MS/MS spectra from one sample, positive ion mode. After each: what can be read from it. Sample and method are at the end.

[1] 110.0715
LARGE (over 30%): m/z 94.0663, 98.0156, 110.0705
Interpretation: Tentative composition C5H8N3+. A better scan would help confirm this. Retention time: 497 s.

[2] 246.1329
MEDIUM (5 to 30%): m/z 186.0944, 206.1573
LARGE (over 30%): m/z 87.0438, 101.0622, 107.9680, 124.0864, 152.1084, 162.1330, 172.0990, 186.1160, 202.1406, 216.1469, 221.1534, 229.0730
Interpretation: Low-mass fragments fit 152.1084 C9H14NO+, 87.0438 C4H7O2+. Formula: undetermined. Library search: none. Retention time: 498 s.

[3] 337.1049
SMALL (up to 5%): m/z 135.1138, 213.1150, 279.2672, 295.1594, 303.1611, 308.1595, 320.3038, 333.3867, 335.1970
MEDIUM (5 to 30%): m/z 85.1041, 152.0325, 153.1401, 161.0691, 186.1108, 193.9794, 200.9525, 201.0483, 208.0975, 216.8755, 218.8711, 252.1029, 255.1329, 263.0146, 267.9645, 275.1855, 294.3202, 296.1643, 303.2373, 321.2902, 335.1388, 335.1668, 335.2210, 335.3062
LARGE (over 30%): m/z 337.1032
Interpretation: Tentative composition C18H18NaO5+. This ion alone may not settle the call. Retention time: 503 s.

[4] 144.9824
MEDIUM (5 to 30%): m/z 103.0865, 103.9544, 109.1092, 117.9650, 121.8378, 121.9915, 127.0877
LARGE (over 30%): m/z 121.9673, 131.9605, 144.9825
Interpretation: Likely inorganic or metal-containing ion. Retention time: 506 s.

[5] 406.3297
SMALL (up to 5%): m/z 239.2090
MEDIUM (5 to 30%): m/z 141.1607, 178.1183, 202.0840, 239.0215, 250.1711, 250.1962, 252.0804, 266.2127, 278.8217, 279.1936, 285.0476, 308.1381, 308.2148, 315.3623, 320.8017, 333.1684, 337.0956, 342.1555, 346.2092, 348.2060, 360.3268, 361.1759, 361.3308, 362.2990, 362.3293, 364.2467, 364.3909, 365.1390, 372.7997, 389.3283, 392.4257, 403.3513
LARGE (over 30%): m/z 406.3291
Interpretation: Tentative composition C23H45NNaO3+. This ion alone may not settle the call. Much of the strong signal is not assigned to this ion. Retention time: 506 s.

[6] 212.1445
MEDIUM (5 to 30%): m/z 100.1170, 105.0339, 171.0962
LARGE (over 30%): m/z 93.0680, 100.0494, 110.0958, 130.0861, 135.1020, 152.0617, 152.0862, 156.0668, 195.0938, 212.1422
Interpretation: Formula: undetermined. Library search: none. Retention time: 506 s.

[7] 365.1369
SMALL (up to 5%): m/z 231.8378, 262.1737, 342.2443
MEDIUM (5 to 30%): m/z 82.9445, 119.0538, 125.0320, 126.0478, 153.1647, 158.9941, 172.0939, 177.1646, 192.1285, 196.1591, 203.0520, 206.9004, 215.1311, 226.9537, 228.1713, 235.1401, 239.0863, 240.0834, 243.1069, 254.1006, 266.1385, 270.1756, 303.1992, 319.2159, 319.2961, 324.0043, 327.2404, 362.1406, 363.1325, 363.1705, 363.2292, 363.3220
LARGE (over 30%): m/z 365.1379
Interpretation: Composition C20H22NaO5+; not identified further. This ion alone may not settle the call. Retention time: 507 s.

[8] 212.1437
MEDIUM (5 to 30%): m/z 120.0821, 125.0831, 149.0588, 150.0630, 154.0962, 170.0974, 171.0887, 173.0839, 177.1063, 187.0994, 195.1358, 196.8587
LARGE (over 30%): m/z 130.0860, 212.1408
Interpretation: Losses from the precursor: C3H6 to 170.0974. Low-mass fragments fit 170.0974 C12H12N+. Formula: undetermined. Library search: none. Retention time: 508 s.

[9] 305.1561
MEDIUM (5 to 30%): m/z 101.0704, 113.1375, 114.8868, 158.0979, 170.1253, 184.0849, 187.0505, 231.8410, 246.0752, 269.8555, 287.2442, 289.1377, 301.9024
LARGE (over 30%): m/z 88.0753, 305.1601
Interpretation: Low-mass fragments fit 101.0704 C4H9N2O+, 88.0753 C4H10NO+. Formula: undetermined. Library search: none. Retention time: 509 s.

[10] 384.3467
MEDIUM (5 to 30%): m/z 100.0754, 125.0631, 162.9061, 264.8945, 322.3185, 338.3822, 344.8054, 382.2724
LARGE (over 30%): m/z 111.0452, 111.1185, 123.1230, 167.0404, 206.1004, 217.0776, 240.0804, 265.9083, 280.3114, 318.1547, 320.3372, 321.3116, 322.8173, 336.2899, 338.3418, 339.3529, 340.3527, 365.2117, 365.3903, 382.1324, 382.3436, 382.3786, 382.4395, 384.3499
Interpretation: Tentative composition C23H46NO3+. Much of the strong signal is not assigned to this ion. Retention time: 511 s.

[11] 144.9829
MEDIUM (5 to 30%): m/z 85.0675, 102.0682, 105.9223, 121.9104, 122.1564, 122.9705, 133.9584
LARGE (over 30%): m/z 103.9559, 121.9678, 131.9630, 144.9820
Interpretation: Probably not a sample metabolite as such: iron adduct ion, FeC3H7NO2+. A better scan would help confirm this. Retention time: 511 s.

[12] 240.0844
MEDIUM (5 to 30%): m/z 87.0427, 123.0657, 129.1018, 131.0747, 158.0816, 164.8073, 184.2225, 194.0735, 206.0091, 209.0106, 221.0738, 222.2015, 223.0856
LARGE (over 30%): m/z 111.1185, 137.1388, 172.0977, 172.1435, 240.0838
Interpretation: Tentative composition C9H15NNaO5+. This ion alone may not settle the call. Retention time: 511 s.

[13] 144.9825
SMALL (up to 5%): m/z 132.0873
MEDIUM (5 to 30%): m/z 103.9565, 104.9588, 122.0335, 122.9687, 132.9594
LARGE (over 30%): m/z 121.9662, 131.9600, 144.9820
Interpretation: Likely inorganic or metal-containing ion. Retention time: 513 s.

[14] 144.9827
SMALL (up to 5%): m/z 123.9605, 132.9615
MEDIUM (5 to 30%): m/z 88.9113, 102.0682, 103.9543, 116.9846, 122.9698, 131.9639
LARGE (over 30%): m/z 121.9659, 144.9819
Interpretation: Likely inorganic or metal-containing ion. Retention time: 514 s.

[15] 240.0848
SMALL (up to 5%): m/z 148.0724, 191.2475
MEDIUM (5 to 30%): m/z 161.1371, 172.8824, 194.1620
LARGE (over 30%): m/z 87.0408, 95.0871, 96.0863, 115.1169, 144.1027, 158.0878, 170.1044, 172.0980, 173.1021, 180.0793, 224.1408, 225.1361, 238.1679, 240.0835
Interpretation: Tentative composition C9H15NNaO5+. This ion alone may not settle the call. Retention time: 516 s.

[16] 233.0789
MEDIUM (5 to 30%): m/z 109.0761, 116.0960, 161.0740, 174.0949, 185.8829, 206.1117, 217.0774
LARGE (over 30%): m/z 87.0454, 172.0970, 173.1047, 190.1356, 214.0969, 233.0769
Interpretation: Low-mass fragments fit 109.0761 C6H9N2+, 87.0454 C4H7O2+. Formula: undetermined. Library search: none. Retention time: 516 s.

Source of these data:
Organism: Homo sapiens
Mass spectrometer: maXis (Bruker Daltonics maXis series)
Preparation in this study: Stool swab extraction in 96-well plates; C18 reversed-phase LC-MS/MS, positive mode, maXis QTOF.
Material: human stool
Dataset: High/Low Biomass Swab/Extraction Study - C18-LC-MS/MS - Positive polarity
Tags: HighBiomass, LowBiomass
